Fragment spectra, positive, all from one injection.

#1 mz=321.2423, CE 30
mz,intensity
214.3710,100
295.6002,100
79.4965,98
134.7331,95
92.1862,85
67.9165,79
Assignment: Tentative composition C20H33O3+. A better scan would help confirm this. Much of the strong signal is not assigned to this ion. The spectrum may be mixed. Eluted at 3.9 min.

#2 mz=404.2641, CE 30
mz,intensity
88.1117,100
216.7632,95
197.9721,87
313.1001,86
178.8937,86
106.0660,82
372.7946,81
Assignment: Tentative composition C20H38NO7+. A better scan would help confirm this. Much of the strong signal is not assigned to this ion. The spectrum may be mixed. Eluted at 3.9 min.

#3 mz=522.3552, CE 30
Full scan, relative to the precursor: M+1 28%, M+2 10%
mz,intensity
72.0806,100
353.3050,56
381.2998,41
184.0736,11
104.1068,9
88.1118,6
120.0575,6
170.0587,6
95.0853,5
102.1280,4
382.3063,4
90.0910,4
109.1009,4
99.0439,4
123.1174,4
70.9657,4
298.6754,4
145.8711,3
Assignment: Tentative composition C26H53NO7P+. Eluted at 3.9 min.
Peaks:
72.0806 C4H10N+
88.1118 C5H14N+
90.0910 C4H12NO+
95.0853 C7H11+
102.1280 C6H16N+
104.1068 C5H14NO+
109.1009 C8H13+
170.0587 C11H8NO+
184.0736 C5H15NO4P+
353.3050 C22H41O3+
381.2998 C23H41O4+
382.3063 C19H45NO4P+

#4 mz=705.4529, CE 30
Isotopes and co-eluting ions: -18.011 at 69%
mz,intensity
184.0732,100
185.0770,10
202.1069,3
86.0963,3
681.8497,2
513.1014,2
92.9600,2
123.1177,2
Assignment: Probably PS 30:2, C36H66NO10P, as [M+H]+. The selected precursor is its M+1 isotope peak. Eluted at 3.9 min.

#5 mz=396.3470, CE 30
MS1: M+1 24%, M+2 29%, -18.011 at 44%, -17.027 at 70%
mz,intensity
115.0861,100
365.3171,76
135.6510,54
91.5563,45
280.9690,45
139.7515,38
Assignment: Tentative composition C24H46NO3+. A better scan would help confirm this. Much of the strong signal is not assigned to this ion. Eluted at 3.9 min.

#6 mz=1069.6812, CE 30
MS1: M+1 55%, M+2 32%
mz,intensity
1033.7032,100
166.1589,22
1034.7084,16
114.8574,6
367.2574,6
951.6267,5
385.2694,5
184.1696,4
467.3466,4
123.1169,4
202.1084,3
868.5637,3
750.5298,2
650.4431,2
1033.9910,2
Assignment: Precursor loses HCl to 1033.7032. Small ions: 166.1589 C11H20N+. Eluted at 3.9 min.

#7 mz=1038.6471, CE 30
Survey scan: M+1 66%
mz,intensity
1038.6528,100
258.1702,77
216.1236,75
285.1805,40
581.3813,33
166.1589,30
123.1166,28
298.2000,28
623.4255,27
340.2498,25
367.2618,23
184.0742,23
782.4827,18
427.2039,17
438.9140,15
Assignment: Small ions: 166.1589 C11H20N+, 123.1166 C9H15+. Eluted at 3.9 min.

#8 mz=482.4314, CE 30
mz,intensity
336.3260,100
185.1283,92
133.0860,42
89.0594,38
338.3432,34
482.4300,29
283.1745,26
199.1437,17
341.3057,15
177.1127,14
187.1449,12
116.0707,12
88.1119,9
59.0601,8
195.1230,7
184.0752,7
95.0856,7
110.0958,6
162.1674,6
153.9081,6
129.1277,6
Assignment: Small ions: 133.0860 C6H13O3+, 116.0707 C5H10NO2+, 110.0958 C7H12N+, 95.0856 C7H11+, 89.0594 C4H9O2+, 88.1119 C5H14N+, 59.0601 C2H7N2+. The spectrum may be mixed. Eluted at 3.9 min.

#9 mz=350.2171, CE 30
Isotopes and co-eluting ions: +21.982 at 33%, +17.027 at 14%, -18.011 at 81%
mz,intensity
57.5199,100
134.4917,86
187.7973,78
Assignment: Tentative composition C16H32NO7+. A better scan would help confirm this. Much of the strong signal is not assigned to this ion. Eluted at 3.9 min.

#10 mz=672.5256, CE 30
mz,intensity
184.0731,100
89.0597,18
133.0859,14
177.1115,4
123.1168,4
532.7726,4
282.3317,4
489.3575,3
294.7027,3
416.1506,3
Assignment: Small ions: 133.0859 C6H13O3+, 89.0597 C4H9O2+. The spectrum may be mixed. Eluted at 3.9 min.

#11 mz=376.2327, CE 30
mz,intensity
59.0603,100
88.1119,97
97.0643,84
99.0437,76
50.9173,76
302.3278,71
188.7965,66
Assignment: Tentative composition C18H34NO7+. A better scan would help confirm this. The spectrum may be mixed. Eluted at 3.9 min.

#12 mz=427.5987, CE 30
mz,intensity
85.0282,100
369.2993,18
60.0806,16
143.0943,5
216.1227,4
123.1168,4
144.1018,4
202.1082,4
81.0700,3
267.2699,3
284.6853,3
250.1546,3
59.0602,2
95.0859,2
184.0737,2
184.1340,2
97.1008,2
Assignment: Small ions: 85.0282 C4H5O2+, 60.0806 C3H10N+. The spectrum may be mixed. Eluted at 3.9 min.

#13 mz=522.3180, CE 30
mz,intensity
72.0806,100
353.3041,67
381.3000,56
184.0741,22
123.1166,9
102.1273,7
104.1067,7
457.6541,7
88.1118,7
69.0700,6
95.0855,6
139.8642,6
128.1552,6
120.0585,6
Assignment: Tentative composition C25H49NO8P+. The spectrum may be mixed. Eluted at 3.9 min.
Peaks:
69.0700 C5H9+
72.0806 C4H10N+
88.1118 C5H14N+
95.0855 C7H11+
102.1273 C6H16N+
104.1067 C5H14NO+
123.1166 C9H15+
353.3041 C22H41O3+
381.3000 C23H41O4+

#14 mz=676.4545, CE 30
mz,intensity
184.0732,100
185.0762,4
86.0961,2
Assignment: Ion C35H67NO9P+, likely [M+H]+ of C35H66NO9P; structure open. The spectrum may be mixed. Eluted at 3.9 min.
Peaks:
184.0732 C5H15NO4P+

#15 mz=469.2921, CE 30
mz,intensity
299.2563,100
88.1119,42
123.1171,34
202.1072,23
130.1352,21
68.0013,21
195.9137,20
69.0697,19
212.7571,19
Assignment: Small ions: 88.1119 C5H14N+, 69.0697 C5H9+. The spectrum may be mixed. Eluted at 3.9 min.

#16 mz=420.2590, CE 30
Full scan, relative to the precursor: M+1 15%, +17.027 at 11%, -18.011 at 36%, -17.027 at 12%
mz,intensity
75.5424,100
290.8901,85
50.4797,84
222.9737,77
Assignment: Tentative composition C20H38NO8+. A better scan would help confirm this. Much of the strong signal is not assigned to this ion. Eluted at 3.9 min.

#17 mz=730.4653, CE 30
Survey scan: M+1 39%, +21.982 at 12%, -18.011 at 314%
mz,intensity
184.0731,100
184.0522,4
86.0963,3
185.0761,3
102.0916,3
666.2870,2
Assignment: Ion C38H69NO10P+, likely [M+H]+ of C38H68NO10P; structure open. Class: Glycerophospholipids. Eluted at 3.9 min.
Peaks:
184.0731 C5H15NO4P+

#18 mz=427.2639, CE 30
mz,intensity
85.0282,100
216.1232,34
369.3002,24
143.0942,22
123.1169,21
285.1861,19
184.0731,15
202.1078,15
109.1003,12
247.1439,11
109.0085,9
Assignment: Small ions: 123.1169 C9H15+, 85.0282 C4H5O2+. The spectrum may be mixed. Eluted at 3.9 min.

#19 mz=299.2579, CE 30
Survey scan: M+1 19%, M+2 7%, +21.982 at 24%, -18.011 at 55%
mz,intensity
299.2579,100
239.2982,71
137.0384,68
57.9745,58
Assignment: Tentative composition C18H35O3+. A better scan would help confirm this. Eluted at 3.9 min.

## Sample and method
Organism or sample type: Caenorhabditis elegans
MS platform: Thermo Orbitrap ID-X Tribrid
Sample metadata: time: day 1 adult; method: positive mode lipidomics, C18; genotype: wild type; material: whole worms (day 1 adults); medium: NGM plates with OP50, 51 mM NaCl; sample source: C.Elegans tissue
Dataset: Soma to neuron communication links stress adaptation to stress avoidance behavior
